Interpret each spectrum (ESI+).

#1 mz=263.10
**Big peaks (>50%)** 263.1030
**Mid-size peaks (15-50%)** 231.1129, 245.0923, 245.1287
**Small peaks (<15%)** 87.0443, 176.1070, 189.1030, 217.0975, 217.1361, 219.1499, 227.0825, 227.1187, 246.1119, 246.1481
Small ions: 87.0443 C4H7O2+. Formula: undetermined. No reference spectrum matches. It comes off at 159 s.

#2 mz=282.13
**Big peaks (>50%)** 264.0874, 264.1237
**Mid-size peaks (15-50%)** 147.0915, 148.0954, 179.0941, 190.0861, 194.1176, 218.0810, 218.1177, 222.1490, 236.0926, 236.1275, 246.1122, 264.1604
Formula: undetermined. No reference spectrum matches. It comes off at 172 s.

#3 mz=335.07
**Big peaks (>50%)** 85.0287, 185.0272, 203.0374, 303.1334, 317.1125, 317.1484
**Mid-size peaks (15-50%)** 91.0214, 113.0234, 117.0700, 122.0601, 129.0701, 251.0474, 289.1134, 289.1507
Probably not a sample metabolite as such: calcium adduct ion, CaC11H21NO6S+. Confidence 0.54. It comes off at 174 s.

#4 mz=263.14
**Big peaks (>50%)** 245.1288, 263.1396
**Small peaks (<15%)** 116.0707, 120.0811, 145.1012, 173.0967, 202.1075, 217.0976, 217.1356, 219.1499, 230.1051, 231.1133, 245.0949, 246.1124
Small ions: 120.0811 C8H10N+. Formula: undetermined. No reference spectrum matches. It comes off at 184 s.

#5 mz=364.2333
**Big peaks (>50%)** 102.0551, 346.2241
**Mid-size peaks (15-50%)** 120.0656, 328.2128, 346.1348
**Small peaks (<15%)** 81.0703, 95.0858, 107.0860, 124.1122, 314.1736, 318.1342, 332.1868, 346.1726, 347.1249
Small ions: 124.1122 C8H14N+, 120.0656 C4H10NO3+, 102.0551 C4H8NO2+. Formula: undetermined. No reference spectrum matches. It comes off at 189 s.

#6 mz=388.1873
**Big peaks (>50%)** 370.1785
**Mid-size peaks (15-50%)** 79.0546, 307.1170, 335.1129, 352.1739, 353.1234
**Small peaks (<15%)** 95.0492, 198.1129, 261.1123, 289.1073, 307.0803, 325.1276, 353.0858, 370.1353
Likely metal adduct ion. Confidence 0.50. It comes off at 198 s.

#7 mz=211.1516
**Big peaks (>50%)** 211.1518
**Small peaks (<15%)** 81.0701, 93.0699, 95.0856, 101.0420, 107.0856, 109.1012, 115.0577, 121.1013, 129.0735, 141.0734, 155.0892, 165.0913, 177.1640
Small ions: 121.1013 C9H13+, 109.1012 C8H13+, 107.0856 C8H11+, 95.0856 C7H11+, 93.0699 C7H9+, 81.0701 C6H9+. Formula: undetermined. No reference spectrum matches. It comes off at 203 s.

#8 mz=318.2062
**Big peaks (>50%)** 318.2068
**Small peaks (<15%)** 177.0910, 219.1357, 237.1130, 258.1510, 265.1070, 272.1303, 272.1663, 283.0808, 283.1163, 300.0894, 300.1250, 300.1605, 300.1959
Formula: undetermined. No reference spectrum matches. It comes off at 210 s.

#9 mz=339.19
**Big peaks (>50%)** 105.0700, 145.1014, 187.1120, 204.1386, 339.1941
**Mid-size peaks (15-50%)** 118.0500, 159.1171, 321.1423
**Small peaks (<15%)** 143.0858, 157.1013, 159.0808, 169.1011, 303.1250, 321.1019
Small ions: 169.1011 C13H13+, 143.0858 C11H11+, 118.0500 C4H8NO3+, 105.0700 C8H9+. Formula: undetermined. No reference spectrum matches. It comes off at 217 s.

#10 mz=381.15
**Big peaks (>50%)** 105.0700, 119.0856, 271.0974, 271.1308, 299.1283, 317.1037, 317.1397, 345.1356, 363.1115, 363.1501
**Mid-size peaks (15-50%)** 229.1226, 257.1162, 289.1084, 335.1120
Probably not a sample metabolite as such: calcium adduct ion, CaC14H31NO6S+. Confidence 0.67. It comes off at 224 s.

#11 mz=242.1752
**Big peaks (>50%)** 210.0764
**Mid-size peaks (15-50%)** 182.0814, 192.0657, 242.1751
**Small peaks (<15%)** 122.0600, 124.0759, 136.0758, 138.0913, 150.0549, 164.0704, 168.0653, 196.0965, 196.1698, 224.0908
Small ions: 124.0759 C7H10NO+. Formula: undetermined. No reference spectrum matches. It comes off at 227 s.

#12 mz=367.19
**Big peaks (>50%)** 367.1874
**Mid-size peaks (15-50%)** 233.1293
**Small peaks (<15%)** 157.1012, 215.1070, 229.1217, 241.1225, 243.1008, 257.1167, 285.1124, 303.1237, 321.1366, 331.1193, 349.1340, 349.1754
Formula: undetermined. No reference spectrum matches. It comes off at 228 s.

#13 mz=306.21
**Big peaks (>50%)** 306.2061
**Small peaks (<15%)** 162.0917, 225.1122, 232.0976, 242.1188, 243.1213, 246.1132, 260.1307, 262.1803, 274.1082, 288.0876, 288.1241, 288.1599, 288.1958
Formula: undetermined. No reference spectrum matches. It comes off at 238 s.

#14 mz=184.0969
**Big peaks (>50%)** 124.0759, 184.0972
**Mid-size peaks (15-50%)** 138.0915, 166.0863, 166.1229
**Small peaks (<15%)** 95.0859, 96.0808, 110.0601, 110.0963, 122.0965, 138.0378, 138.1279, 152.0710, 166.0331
Small ions: 138.0915 C8H12NO+, 124.0759 C7H10NO+, 110.0601 C6H8NO+. Formula: undetermined. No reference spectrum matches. It comes off at 240 s.

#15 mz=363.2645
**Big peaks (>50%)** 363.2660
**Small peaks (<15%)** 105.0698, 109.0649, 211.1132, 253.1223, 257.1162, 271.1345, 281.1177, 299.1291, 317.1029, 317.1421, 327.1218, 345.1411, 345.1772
Probably not a sample metabolite as such: calcium adduct ion, CaC15H39N4O3+. Confidence 0.60. It comes off at 248 s.

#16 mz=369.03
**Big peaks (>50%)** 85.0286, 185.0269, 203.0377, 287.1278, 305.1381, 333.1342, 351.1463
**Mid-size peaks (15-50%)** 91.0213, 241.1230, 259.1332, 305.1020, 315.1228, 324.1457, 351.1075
Small ions: 85.0286 C4H5O2+. Formula: undetermined. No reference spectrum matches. It comes off at 256 s.

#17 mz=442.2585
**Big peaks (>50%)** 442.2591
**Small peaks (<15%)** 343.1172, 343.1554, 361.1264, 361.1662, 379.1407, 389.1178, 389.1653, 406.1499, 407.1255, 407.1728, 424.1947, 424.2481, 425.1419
Formula: undetermined. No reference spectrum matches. It comes off at 275 s.

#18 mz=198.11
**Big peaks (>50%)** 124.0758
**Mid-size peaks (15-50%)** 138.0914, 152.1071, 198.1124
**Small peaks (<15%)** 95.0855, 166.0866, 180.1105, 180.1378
Small ions: 124.0758 C7H10NO+. Formula: undetermined. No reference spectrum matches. It comes off at 300 s.

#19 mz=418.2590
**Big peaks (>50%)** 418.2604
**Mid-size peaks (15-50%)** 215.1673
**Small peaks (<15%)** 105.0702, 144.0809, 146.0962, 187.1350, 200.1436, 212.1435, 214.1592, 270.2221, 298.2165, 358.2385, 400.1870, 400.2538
Small ions: 146.0962 C10H12N+, 144.0809 C10H10N+, 105.0702 C8H9+. Formula: undetermined. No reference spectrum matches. It comes off at 304 s.

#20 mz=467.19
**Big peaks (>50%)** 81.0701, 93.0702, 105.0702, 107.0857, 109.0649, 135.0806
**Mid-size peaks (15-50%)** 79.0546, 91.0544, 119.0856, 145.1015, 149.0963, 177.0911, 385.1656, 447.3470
Small ions: 149.0963 C10H13O+, 135.0806 C9H11O+, 119.0856 C9H11+, 109.0649 C7H9O+, 107.0857 C8H11+, 105.0702 C8H9+, 93.0702 C7H9+, 91.0544 C7H7+, 81.0701 C6H9+, 79.0546 C6H7+. Formula: undetermined. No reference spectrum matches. It comes off at 314 s.

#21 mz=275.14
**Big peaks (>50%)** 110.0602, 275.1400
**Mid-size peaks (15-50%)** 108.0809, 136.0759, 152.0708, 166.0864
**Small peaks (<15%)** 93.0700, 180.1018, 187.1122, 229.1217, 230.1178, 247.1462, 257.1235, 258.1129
Small ions: 152.0708 C8H10NO2+, 136.0759 C8H10NO+, 110.0602 C6H8NO+, 108.0809 C7H10N+, 93.0700 C7H9+. Formula: undetermined. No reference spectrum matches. It comes off at 321 s.

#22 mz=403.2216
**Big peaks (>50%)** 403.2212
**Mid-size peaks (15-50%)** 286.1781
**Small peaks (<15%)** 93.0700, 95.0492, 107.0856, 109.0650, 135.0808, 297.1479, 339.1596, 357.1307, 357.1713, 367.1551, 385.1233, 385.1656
Small ions: 135.0808 C9H11O+, 109.0650 C7H9O+, 107.0856 C8H11+, 95.0492 C6H7O+, 93.0700 C7H9+. Formula: undetermined. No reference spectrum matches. It comes off at 322 s.

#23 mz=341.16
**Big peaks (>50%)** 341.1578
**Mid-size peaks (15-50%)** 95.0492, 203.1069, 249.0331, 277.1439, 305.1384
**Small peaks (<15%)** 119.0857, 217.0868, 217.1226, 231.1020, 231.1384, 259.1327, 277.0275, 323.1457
Small ions: 119.0857 C9H11+, 95.0492 C6H7O+. Formula: undetermined. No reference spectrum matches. It comes off at 323 s.

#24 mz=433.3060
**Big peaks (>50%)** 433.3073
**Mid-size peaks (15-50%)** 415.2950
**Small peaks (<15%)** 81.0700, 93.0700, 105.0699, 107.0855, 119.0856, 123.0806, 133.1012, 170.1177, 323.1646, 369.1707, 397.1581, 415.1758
Small ions: 170.1177 C9H16NO2+, 123.0806 C8H11O+, 119.0856 C9H11+, 107.0855 C8H11+, 105.0699 C8H9+, 93.0700 C7H9+, 81.0700 C6H9+. Formula: undetermined. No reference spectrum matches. It comes off at 343 s.

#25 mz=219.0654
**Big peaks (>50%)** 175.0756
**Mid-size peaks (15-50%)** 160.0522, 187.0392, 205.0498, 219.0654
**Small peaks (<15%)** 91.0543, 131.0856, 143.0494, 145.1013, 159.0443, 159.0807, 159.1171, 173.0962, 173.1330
Small ions: 131.0856 C10H11+, 91.0543 C7H7+. Formula: undetermined. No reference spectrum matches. It comes off at 350 s.

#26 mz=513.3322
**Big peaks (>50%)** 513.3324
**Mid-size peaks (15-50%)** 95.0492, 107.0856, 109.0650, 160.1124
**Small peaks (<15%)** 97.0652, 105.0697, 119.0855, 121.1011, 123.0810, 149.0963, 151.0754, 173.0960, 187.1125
Small ions: 160.1124 C11H14N+, 149.0963 C10H13O+, 123.0810 C8H11O+, 121.1011 C9H13+, 119.0855 C9H11+, 109.0650 C7H9O+, 107.0856 C8H11+, 105.0697 C8H9+, 97.0652 C6H9O+, 95.0492 C6H7O+. Formula: undetermined. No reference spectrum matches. It comes off at 351 s.

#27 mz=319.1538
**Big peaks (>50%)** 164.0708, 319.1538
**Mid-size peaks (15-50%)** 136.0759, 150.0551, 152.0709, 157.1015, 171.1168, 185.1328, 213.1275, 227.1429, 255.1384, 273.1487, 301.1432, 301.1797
Small ions: 171.1168 C13H15+, 152.0709 C8H10NO2+, 136.0759 C8H10NO+. Formula: undetermined. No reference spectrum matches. It comes off at 352 s.

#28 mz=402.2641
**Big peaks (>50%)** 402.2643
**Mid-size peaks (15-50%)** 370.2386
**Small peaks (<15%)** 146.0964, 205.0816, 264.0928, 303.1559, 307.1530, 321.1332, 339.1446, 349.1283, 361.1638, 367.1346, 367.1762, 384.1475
Small ions: 146.0964 C10H12N+. Formula: undetermined. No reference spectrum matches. It comes off at 354 s.

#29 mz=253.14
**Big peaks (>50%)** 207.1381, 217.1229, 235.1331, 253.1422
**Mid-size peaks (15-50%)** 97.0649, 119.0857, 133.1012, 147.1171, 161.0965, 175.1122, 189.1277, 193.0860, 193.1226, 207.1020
Small ions: 97.0649 C6H9O+. Formula: undetermined. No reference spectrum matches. It comes off at 362 s.

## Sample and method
Source given for the study: environmental samples
MS platform: Q Exactive
Sample metadata: extract: PPL solid-phase extraction, methanol elution; method: C18 reverse phase, positive ESI, Q Exactive; latitude and longitude as deposited: 34.85 N, 121.48 W; material: seawater dissolved organic matter
Project: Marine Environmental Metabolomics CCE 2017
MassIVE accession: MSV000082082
